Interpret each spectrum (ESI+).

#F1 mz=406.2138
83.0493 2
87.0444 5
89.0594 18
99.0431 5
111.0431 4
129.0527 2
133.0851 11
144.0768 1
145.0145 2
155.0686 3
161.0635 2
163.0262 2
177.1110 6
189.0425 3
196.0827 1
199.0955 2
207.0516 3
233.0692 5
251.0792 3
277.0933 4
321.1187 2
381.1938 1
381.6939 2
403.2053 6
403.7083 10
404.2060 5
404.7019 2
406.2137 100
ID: By mass alone: 89.0594 C4H9O2+, 87.0444 C4H7O2+. tR 252 s.

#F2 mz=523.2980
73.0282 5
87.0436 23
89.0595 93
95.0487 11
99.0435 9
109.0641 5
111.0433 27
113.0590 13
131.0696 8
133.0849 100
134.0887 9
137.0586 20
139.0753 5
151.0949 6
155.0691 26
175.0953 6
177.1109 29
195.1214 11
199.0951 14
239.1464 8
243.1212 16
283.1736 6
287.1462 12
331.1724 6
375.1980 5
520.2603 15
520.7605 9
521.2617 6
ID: By mass alone: 89.0595 C4H9O2+, 87.0436 C4H7O2+, 73.0282 C3H5O2+. tR 252 s.

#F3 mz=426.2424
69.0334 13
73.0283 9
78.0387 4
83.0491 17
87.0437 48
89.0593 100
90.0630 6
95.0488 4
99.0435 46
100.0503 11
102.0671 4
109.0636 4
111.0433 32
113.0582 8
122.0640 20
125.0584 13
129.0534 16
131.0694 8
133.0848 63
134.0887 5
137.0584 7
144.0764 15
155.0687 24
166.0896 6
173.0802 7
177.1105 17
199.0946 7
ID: By mass alone: 89.0593 C4H9O2+, 87.0437 C4H7O2+, 73.0283 C3H5O2+. tR 253 s.

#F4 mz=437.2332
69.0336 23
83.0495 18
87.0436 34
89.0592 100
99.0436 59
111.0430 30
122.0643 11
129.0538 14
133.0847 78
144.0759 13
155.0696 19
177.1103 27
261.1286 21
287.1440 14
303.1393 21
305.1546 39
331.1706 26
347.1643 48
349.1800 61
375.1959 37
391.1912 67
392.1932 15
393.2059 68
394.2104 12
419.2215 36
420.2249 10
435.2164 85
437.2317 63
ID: Candidate ion formulas, none certain: C24H37O5S+ 0.16. Losses from the precursor: H2O to 419.2215, C2H6O to 391.1912. By mass alone: 89.0592 C4H9O2+, 87.0436 C4H7O2+. tR 253 s.

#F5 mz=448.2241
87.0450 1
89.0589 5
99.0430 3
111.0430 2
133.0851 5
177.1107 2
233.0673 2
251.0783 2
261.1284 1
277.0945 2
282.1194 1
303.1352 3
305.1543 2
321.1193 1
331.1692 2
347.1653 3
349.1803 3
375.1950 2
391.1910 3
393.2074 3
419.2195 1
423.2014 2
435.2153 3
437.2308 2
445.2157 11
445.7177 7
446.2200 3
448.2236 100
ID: By mass alone: 89.0589 C4H9O2+, 87.0450 C4H7O2+. tR 253 s.

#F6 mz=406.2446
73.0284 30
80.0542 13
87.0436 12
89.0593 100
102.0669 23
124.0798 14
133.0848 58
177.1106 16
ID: By mass alone: 89.0593 C4H9O2+, 87.0436 C4H7O2+, 73.0284 C3H5O2+. tR 254 s.

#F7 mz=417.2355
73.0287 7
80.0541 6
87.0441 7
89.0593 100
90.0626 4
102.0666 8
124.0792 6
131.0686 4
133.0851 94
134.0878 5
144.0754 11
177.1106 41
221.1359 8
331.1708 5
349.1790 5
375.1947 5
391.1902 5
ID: Probably not a sample metabolite as such: magnesium adduct ion, MgC13H37N4O9+. tR 254 s.

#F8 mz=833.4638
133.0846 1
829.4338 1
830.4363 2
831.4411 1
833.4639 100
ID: Tentative composition C36H74NaO19+. This ion alone may not settle the call. tR 255 s.

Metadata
Source: Homo sapiens
MS platform: maXis
Study design: Untargeted LC-MS/MS of human fecal swab extracts to test swab collection and wash extraction for a feeding study. Samples are fecal swabs, run with extraction blanks and standard mixes.
Method: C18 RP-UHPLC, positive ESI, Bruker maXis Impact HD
Material: feces (swab extract)
Extract: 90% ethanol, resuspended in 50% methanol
Dataset: feeding study
